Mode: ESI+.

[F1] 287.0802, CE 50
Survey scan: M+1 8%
97.0051 (54) = CH6O3P+
177.0676 (90) = C7H14O3P+
180.0808 (100)
277.9520 (33)
Annotation?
Tentative composition C9H21O6P2+. A better scan would help confirm this. Eluted at 1.4 min.

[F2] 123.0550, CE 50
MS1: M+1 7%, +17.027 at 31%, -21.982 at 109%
42.0337 (4) = C2H4N+ (loss of C4H3NO)
44.9273 (3)
49.0541 (3)
56.9743 (3)
62.0951 (3)
80.0493 (23) = C5H6N+ (loss of HNCO)
96.0445 (7) = C5H6NO+ (loss of HCN)
123.0552 (100) = C6H7N2O+ precursor
Best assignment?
Tentatively Nicotinamide, NC(=O)c1cccnc1 (C6H6N2O, [M+H]+). Eluted at 1.4 min.
Structure candidates for C6H6N2O [M+H]+, most likely first: Nicotinamide, NC(=O)c1cccnc1 (61%) | Isonicotinamide, NC(=O)c1ccncc1 (32%) | something else (7%)

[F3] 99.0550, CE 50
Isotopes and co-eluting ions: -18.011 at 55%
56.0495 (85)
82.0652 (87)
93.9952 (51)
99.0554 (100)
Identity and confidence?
The ion is C4H7N2O+. A better scan would help confirm this. Eluted at 1.4 min.

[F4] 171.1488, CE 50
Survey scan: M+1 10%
46.0651 (100) = C2H8N+
72.0443 (76) = C3H6NO+ (loss of C6H13N)
89.0710 (66) = C3H9N2O+ (loss of C6H10)
95.0996 (24)
148.8720 (25)
171.1496 (55) = C9H19N2O+ precursor
Best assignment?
Ion C9H19N2O+, likely [M+H]+ of C9H18N2O; structure open. Likely class: Organic carbonic acids and derivatives. Eluted at 1.4 min.
Structure candidates for C9H18N2O [M+H]+, most likely first: 3-Cyclohexyl-1,1-dimethylurea, CN(C)C(=O)NC1CCCCC1 (10%) | 1-Cyclohexyl-3-ethylurea, CCNC(=O)NC1CCCCC1 (4%) | something else (86%)

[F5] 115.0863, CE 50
55.0543 (16) = C4H7+ (loss of CH4N2O)
70.0651 (20) = C4H8N+ (loss of CH3NO)
72.0807 (100) = C4H10N+ (loss of HNCO)
73.0759 (34) = C3H9N2+ (loss of C2H2O)
87.0919 (17) = C4H11N2+ (loss of CO)
115.0861 (21) = C5H11N2O+ precursor
Best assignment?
The ion is C5H11N2O+. The spectrum may be mixed. Eluted at 1.4 min.
Structure candidates, most likely first: Hydroxyaminovaline, CC(C)C(N)C(=O)NO as [M+H-H2O]+ (25%) | 4-propan-2-yldiazetidin-3-one, CC(C)C1NNC1=O as [M+H]+ (4%) | something else (71%)

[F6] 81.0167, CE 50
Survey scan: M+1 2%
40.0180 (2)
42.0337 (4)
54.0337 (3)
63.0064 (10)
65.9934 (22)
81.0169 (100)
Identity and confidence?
Losses from the precursor: H2O to 63.0064. Low-mass fragments fit 42.0337 C2H4N+. Eluted at 1.4 min.

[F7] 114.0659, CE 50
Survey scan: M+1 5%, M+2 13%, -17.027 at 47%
44.0494 (92) = C2H6N+ (loss of C2H2N2O)
72.0809 (9)
86.0711 (11) = C3H8N3+ (loss of CO)
114.0662 (100) = C4H8N3O+ precursor
Annotation?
Likely Creatinine, CN1CC(=O)NC1=N (C4H7N3O, [M+H]+). Likely class: Carboxylic acids and derivatives. Eluted at 1.4 min.
Structure candidates for C4H7N3O [M+H]+, most likely first: Creatinine, CN1CC(=O)NC1=N (87%) | something else (13%)

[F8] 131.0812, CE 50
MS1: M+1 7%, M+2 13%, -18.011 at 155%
44.0494 (100) = C2H6N+ (loss of C3H5NO2)
60.0328 (21)
85.0763 (38) = C4H9N2+ (loss of CH2O2)
88.0756 (40) = C4H10NO+ (loss of HNCO)
Annotation?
Tentative composition C5H11N2O2+. Eluted at 1.4 min.

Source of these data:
Acquired on: Thermo Orbitrap Exploris 240
Run type: pooled QC
Sample metadata: material: Red blood cells; chromatography: HILIC; Atlantis Premier BEH Z-HILIC (100 x 2.1mm, 1.7um)
Dataset: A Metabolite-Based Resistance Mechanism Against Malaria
